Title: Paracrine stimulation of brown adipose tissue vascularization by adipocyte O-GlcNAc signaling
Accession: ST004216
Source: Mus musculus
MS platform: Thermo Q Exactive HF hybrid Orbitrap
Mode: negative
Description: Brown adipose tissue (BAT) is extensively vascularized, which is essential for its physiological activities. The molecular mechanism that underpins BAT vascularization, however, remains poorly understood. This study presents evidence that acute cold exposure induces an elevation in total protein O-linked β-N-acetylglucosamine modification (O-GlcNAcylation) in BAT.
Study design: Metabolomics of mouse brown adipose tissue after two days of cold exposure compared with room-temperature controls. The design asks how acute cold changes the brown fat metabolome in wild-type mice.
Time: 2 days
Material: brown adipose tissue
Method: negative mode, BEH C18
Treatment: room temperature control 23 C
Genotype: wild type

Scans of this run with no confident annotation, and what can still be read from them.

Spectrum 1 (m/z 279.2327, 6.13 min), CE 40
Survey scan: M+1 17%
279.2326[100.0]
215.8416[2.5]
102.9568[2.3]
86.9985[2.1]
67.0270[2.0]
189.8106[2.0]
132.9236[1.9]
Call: Ion formula probably C18H31O2-.

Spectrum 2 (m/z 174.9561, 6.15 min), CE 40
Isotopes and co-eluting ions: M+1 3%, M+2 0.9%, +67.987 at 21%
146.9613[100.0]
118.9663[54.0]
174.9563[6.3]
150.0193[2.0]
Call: Ion formula probably CH5O6P2-.
Peaks:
  174.9563: precursor
  146.9613: H5O5P2- loss of CO
Structure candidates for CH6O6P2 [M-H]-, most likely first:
  0.41 Medronic acid, O=P(O)(O)CP(=O)(O)O
  0.59 not listed

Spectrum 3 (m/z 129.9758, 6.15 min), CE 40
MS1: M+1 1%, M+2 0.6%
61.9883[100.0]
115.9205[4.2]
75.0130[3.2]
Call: Reads as inorganic or metal-containing ion. A better scan would help confirm this.

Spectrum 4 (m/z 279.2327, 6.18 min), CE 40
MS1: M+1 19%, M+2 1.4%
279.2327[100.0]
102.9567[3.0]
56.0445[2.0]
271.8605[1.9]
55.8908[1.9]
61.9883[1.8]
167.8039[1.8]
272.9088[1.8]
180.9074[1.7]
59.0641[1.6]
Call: Ion formula probably C18H31O2-.

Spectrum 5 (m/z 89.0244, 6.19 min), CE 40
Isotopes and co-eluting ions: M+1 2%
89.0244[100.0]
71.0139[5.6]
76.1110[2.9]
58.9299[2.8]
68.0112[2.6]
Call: C3H5O3-; most likely C3H6O3 as [M-H]-. No structure assigned.

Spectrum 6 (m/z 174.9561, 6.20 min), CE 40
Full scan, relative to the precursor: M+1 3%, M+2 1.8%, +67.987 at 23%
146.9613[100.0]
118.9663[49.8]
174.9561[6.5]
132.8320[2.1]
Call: Reads as inorganic or metal-containing ion. A better scan would help confirm this.

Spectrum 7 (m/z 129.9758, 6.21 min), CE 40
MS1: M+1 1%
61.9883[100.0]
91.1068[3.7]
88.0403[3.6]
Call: Reads as inorganic or metal-containing ion. A better scan would help confirm this.

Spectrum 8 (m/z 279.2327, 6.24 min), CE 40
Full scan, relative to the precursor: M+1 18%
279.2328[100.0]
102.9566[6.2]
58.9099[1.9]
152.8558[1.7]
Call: Ion formula probably C18H31O2-. A better scan would help confirm this.

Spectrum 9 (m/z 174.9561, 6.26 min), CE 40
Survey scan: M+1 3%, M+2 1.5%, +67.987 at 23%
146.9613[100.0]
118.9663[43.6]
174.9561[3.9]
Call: Ion formula probably CH5O6P2-.
Peaks:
  174.9561: precursor
  146.9613: H5O5P2- loss of CO
Structure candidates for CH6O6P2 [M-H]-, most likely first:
  0.41 Medronic acid, O=P(O)(O)CP(=O)(O)O
  0.59 not listed

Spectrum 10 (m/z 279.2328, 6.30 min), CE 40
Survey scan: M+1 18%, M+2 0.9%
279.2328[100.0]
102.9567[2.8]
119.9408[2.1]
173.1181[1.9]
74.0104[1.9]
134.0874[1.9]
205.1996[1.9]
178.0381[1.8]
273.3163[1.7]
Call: Ion formula probably C18H31O2-.

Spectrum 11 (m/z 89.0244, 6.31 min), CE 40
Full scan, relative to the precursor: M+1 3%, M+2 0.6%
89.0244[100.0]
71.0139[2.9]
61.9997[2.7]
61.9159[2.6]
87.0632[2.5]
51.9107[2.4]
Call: C3H5O3-; most likely C3H6O3 as [M-H]-. No structure assigned.

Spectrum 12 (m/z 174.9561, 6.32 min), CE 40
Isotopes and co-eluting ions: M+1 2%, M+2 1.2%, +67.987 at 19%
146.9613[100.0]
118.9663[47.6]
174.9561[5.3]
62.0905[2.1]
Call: Reads as inorganic or metal-containing ion. A better scan would help confirm this.

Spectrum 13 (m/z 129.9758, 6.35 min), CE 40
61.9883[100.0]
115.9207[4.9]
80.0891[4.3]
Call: Reads as inorganic or metal-containing ion. A better scan would help confirm this.

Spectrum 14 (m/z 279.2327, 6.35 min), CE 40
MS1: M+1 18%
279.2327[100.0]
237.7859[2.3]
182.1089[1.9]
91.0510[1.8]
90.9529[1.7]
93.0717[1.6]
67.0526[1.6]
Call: Ion formula probably C18H31O2-.

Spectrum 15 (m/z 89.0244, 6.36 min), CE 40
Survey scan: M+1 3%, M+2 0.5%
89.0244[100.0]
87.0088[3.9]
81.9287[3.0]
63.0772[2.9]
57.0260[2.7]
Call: C3H5O3-; most likely C3H6O3 as [M-H]-. No structure assigned.

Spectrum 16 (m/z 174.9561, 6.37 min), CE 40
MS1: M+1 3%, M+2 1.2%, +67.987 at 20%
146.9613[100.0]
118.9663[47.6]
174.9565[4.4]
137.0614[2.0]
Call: Reads as inorganic or metal-containing ion. A better scan would help confirm this.

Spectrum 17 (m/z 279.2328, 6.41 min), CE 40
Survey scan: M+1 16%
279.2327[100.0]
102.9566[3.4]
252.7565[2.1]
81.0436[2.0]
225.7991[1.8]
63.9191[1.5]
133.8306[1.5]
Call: Ion formula probably C18H31O2-.

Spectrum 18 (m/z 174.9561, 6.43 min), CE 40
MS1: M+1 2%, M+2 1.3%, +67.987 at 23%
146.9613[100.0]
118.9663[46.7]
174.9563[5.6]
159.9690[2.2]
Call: Reads as calcium adduct ion (CaC3H3O6-). A better scan would help confirm this.

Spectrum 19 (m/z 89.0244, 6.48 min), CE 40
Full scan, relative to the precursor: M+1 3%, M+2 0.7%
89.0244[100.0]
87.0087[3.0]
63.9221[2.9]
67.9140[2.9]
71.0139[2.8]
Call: C3H5O3-; most likely C3H6O3 as [M-H]-. No structure assigned.

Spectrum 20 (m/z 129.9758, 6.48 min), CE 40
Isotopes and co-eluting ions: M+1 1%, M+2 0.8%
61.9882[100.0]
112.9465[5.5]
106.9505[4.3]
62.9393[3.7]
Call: Reads as inorganic or metal-containing ion. A better scan would help confirm this.

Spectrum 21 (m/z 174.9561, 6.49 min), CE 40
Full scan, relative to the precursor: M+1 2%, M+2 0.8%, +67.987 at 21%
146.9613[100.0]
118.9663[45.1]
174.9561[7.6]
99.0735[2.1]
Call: Ion formula probably CH5O6P2-.
Peaks:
  174.9561: precursor
  146.9613: H5O5P2- loss of CO
Structure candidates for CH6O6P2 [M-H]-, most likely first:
  0.41 Medronic acid, O=P(O)(O)CP(=O)(O)O
  0.59 not listed

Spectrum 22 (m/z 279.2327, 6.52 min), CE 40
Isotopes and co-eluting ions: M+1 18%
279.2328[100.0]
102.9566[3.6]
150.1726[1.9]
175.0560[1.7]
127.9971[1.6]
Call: Ion formula probably C18H31O2-.
